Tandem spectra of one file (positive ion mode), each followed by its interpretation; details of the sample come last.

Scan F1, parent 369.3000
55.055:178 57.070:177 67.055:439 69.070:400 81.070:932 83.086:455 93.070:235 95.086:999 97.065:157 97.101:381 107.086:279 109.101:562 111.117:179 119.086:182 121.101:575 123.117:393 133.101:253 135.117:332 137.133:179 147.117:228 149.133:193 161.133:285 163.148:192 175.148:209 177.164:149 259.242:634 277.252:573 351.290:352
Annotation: Probably MG 19:2, C22H40O4, as [M+H]+. Observed at 441 s.
Peak assignments: m/z 351.290 C22H39O3+ (H2O lost); m/z 277.252 C19H33O+ (C3H8O3 lost); m/z 259.242 C19H31+; m/z 177.164 C13H21+; m/z 175.148 C13H19+; m/z 163.148 C12H19+; m/z 161.133 C12H17+; m/z 149.133 C11H17+; m/z 147.117 C11H15+; m/z 137.133 C10H17+; m/z 135.117 C10H15+; m/z 133.101 C10H13+; m/z 123.117 C9H15+; m/z 121.101 C9H13+; m/z 119.086 C9H11+; m/z 111.117 C8H15+; m/z 109.101 C8H13+; m/z 107.086 C8H11+; m/z 97.101 C7H13+; m/z 97.065 C6H9O+; m/z 95.086 C7H11+; m/z 93.070 C7H9+; m/z 83.086 C6H11+; m/z 81.070 C6H9+; m/z 69.070 C5H9+; m/z 67.055 C5H7+; m/z 57.070 C4H9+; m/z 55.055 C4H7+

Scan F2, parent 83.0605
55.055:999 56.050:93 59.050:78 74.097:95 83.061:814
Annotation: C4H7N2+; most likely C4H6N2 as [M+H]+. No structure assigned. Observed at 436 s.

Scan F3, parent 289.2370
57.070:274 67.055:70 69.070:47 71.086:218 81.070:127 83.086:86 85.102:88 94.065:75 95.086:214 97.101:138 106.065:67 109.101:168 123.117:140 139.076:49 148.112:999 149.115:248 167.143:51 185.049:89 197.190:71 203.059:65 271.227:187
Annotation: The ion is C16H33O4+. Observed at 438 s.
Peak assignments: m/z 271.227 C16H31O3+ (H2O lost); m/z 197.190 C13H25O+ (C3H8O3 lost); m/z 139.076 C8H11O2+; m/z 123.117 C9H15+; m/z 109.101 C8H13+; m/z 97.101 C7H13+; m/z 95.086 C7H11+; m/z 85.102 C6H13+; m/z 83.086 C6H11+; m/z 81.070 C6H9+; m/z 71.086 C5H11+; m/z 69.070 C5H9+; m/z 67.055 C5H7+; m/z 57.070 C4H9+

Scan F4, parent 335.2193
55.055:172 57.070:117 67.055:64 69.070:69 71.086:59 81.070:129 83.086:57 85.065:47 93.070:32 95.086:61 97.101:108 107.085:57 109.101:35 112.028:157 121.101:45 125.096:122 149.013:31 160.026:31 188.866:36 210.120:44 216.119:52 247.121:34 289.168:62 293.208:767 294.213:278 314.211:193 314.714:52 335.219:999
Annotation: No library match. Formula: undetermined. Mass differences fit C2H2O to 293.208. Low-mass fragments fit 125.096 C8H13O+, 121.101 C9H13+, 107.085 C8H11+, 97.101 C7H13+, 95.086 C7H11+, 85.065 C5H9O+, 83.086 C6H11+, 81.070 C6H9+, 71.086 C5H11+, 69.070 C5H9+, 67.055 C5H7+, 57.070 C4H9+, 55.055 C4H7+. Observed at 441 s.

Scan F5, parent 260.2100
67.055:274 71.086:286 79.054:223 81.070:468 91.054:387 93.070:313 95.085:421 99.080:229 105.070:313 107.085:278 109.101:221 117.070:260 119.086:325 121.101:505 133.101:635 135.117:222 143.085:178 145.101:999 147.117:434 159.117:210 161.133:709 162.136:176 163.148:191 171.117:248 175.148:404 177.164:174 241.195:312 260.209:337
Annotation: Ion formula probably C18H27O+. What was isolated is the M+1 isotope of that ion. Observed at 440 s.

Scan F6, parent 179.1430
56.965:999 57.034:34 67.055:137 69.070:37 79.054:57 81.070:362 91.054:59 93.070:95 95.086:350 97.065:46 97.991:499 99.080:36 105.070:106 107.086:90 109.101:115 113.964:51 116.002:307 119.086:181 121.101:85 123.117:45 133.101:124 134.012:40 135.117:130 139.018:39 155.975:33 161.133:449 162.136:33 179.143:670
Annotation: The ion is C12H19O+. Observed at 437 s.
Candidates for C12H18O [M+H]+, with the chance of each: 0.39 2-cyclohexylidenecyclohexan-1-one, O=C1CCCCC1=C1CCCCC1; 0.05 dodeca-2,4,6-trienal, CCCCCC=CC=CC=CC=O; 0.56 other
Peak assignments: m/z 179.143 C12H19O+ (precursor); m/z 161.133 C12H17+ (H2O lost); m/z 135.117 C10H15+ (C2H4O lost); m/z 133.101 C10H13+ (C2H6O lost); m/z 123.117 C9H15+ (C3H4O lost); m/z 121.101 C9H13+ (C3H6O lost); m/z 119.086 C9H11+ (C3H8O lost); m/z 109.101 C8H13+ (C4H6O lost); m/z 107.086 C8H11+ (C4H8O lost); m/z 105.070 C8H9+ (C4H10O lost); m/z 97.065 C6H9O+ (C6H10 lost); m/z 95.086 C7H11+ (C5H8O lost); m/z 93.070 C7H9+ (C5H10O lost); m/z 91.054 C7H7+ (C5H12O lost); m/z 81.070 C6H9+ (C6H10O lost); m/z 79.054 C6H7+; m/z 67.055 C5H7+

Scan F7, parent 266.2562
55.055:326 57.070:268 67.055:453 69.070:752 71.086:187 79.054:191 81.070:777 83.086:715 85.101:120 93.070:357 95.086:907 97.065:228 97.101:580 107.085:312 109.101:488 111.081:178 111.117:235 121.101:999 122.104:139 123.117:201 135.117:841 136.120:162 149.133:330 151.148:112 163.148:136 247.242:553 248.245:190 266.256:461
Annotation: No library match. Formula: undetermined. Low-mass fragments fit 85.101 C6H13+, 71.086 C5H11+, 57.070 C4H9+, 55.055 C4H7+. Observed at 442 s.

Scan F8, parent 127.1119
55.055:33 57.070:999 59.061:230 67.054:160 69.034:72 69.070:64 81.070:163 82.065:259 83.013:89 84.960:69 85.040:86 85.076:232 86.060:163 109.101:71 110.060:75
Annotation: The ion is C8H15O+. Observed at 441 s.
Candidates, with the chance of each: 0.30 octanoate, CCCCCCCC(=O)O as [M+H-H2O]+; 0.06 Valproic acid, CCCC(CCC)C(=O)O as [M+H-H2O]+; 0.04 6-Methyl-2-hepten-4-one, CC=CC(=O)CC(C)C as [M+H]+; 0.04 3,5-dimethylhexa-2,4-dien-1-ol, CC(C)=CC(C)=CCO as [M+H]+; 0.56 other
Peak assignments: m/z 109.101 C8H13+ (H2O lost); m/z 81.070 C6H9+ (C2H6O lost); m/z 69.070 C5H9+ (C3H6O lost); m/z 69.034 C4H5O+ (C4H10 lost); m/z 67.054 C5H7+ (C3H8O lost); m/z 57.070 C4H9+ (C4H6O lost)

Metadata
Source given for the study: food fermentation metagenome
MS platform: Q Exactive
Preparation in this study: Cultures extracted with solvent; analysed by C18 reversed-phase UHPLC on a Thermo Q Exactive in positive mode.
Method: C18 RP-UHPLC positive, Q Exactive
Study: cheese cultures - Jan 2018
MassIVE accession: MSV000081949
